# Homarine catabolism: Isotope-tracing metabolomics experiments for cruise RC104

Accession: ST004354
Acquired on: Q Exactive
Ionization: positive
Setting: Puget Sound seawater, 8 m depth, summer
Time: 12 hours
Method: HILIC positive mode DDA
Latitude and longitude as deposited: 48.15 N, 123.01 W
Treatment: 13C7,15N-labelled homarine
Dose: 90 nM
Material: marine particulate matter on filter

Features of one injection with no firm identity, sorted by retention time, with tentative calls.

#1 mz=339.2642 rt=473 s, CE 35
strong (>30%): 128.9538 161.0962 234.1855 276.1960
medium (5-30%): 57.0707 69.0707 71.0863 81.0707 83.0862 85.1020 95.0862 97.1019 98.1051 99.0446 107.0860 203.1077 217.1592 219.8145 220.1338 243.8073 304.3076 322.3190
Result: Small ions: 161.0962 C11H13O+, 97.1019 C7H13+, 83.0862 C6H11+.

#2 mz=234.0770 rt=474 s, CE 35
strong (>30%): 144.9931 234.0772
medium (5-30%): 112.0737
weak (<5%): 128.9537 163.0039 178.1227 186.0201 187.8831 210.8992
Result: Tentatively C[N+](C)(CCO)CCCS(=O)(=O)[O-] (C7H17NO4S, [M+Na]+). Class: Organic sulfonic acids and derivatives.
Chance of each structure for C7H17NO4S [M+Na]+: C[N+](C)(CCO)CCCS(=O)(=O)[O-] 0.54; other 0.46

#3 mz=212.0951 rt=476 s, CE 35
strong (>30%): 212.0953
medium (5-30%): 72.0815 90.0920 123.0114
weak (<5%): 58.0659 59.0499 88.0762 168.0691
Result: Composition C7H18NO4S+; not identified further. Class: Organic sulfonic acids and derivatives.
Chance of each structure for C7H17NO4S [M+H]+: C[N+](C)(CCO)CCCS(=O)(=O)[O-] 0.30; other 0.70

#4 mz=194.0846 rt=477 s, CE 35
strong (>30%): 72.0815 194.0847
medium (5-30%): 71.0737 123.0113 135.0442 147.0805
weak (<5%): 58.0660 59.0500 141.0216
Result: Ion formula probably C7H16NO3S+.

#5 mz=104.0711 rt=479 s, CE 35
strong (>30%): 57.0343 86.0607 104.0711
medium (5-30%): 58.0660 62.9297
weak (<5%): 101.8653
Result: [M+H]+ of C4H9NO2, probably 3-aminoisobutanoic acid, CC(CN)C(=O)O.
Chance of each structure for C4H9NO2 [M+H]+: 3-aminoisobutanoic acid, CC(CN)C(=O)O 0.80; other 0.20

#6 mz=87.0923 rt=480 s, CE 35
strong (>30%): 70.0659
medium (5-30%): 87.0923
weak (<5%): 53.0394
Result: Ion C4H11N2+, likely [M+H]+ of C4H10N2; structure open.
Chance of each structure for C4H10N2 [M+H]+: 2-methylprop-1-ene-1,1-diamine, CC(C)=C(N)N 0.11; 1-imino-2-methylpropan-2-amine, CC(C)(N)C=N 0.04; but-3-ene-1,1-diamine, C=CCC(N)N 0.04; 2-(methylideneamino)propan-2-amine, C=NC(C)(C)N 0.04; pyrrolidin-3-amine, NC1CCNC1 0.03; other 0.74

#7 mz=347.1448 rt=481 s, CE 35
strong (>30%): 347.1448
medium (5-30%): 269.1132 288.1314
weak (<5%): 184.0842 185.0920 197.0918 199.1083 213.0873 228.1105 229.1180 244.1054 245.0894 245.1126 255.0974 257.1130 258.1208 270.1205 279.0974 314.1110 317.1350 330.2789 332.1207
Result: Ion C14H23N2O8+, likely [M+H]+ of C14H22N2O8; structure open. Class: Carboxylic acids and derivatives.
Chance of each structure for C14H22N2O8 [M+H]+: Porphyra-334, COC1=C(NC(C(=O)O)C(C)O)CC(O)(CO)CC1=NCC(=O)O 0.12; other 0.88

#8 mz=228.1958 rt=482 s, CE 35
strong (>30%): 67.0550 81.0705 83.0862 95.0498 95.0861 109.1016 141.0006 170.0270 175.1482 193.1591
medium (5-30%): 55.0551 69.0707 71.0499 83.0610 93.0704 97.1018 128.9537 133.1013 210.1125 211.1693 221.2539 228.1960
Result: Ion C13H26NO2+, likely [M+H]+ of C13H25NO2; structure open.
Chance of each structure for C13H25NO2 [M+H]+: 13-aminotridec-8-enoic acid, NCCCCC=CCCCCCCC(=O)O 0.33; other 0.67

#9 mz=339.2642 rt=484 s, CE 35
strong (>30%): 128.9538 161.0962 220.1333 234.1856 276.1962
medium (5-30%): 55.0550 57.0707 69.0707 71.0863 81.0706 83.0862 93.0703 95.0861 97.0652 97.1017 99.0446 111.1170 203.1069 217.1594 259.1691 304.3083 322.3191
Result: Tentative formulas, best first: C19H35N2O3+ 0.60. Top candidate: [M+H]+ of C19H34N2O3. Small ions: 161.0962 C11H13O+, 99.0446 C5H7O2+, 83.0862 C6H11+.

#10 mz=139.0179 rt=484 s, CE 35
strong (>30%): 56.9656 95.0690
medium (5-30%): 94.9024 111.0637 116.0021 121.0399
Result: Likely calcium adduct ion: CaC4H7N2O+. A better scan would help confirm this.

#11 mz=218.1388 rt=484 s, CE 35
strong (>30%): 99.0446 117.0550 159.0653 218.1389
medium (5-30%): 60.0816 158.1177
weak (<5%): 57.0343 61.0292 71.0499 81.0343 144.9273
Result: Ion C10H20NO4+, likely [M]+ of C10H20NO4; structure open.

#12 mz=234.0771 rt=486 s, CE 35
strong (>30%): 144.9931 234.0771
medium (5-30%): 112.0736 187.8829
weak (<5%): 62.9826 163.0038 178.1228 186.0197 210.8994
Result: Tentatively C[N+](C)(CCO)CCCS(=O)(=O)[O-] (C7H17NO4S, [M+Na]+). Class: Organic sulfonic acids and derivatives.
Chance of each structure for C7H17NO4S [M+Na]+: C[N+](C)(CCO)CCCS(=O)(=O)[O-] 0.54; other 0.46

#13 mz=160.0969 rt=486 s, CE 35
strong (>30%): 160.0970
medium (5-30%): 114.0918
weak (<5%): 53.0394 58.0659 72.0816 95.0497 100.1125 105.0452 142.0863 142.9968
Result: Ion C7H14NO3+, likely [M+H]+ of C7H13NO3; structure open.

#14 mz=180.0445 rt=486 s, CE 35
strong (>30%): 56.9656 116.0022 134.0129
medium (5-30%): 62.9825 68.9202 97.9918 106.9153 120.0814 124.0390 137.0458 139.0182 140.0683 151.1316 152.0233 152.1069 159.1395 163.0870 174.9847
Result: No confident match or formula. The spectrum may be mixed.

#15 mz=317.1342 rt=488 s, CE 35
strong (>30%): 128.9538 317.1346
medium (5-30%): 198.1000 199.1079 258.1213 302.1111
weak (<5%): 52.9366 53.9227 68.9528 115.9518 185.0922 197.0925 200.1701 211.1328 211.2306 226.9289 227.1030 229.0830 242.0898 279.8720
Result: Ion formula probably C13H21N2O7+. A better scan would help confirm this.

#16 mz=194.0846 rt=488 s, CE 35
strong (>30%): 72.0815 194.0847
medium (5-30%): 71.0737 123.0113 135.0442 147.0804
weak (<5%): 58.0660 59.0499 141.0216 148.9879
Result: Ion formula probably C7H16NO3S+.

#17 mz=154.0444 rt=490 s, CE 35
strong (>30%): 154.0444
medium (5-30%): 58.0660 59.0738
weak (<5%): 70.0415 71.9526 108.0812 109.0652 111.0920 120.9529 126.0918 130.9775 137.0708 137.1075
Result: Small ions: 109.0652 C7H9O+.

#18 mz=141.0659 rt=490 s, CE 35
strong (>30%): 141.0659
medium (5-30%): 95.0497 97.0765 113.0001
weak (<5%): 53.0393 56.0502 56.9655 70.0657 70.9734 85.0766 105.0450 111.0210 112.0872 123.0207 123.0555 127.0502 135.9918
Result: Ion C6H9N2O2+, likely [M+H]+ of C6H8N2O2; structure open. The spectrum may be mixed.

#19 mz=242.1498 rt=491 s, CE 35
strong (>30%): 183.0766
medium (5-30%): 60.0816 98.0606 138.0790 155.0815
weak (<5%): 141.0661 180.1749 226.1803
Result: Tentative formulas, best first: C11H20N3O3+ 0.77. Top candidate: [M+H]+ of C11H19N3O3. Neutral losses: C3H9N to 183.0766. Small ions: 155.0815 C7H11N2O2+, 98.0606 C5H8NO+.

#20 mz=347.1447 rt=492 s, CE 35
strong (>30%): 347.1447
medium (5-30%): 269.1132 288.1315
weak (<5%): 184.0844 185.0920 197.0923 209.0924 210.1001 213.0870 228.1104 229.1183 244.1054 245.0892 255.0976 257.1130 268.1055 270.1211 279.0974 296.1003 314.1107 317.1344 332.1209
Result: Ion C14H23N2O8+, likely [M+H]+ of C14H22N2O8; structure open. Class: Carboxylic acids and derivatives.
Chance of each structure for C14H22N2O8 [M+H]+: Porphyra-334, COC1=C(NC(C(=O)O)C(C)O)CC(O)(CO)CC1=NCC(=O)O 0.12; other 0.88

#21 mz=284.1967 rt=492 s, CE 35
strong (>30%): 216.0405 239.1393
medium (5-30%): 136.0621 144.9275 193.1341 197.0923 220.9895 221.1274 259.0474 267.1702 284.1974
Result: Ion formula probably C14H26N3O3+. A better scan would help confirm this.

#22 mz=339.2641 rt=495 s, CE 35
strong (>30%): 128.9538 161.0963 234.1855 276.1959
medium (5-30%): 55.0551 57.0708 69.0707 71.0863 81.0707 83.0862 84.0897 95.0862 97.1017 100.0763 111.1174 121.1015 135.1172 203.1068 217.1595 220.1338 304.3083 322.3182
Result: Tentative formulas, best first: C19H35N2O3+ 0.56. Top candidate: [M+H]+ of C19H34N2O3. Small ions: 161.0963 C11H13O+, 95.0862 C7H11+, 83.0862 C6H11+.
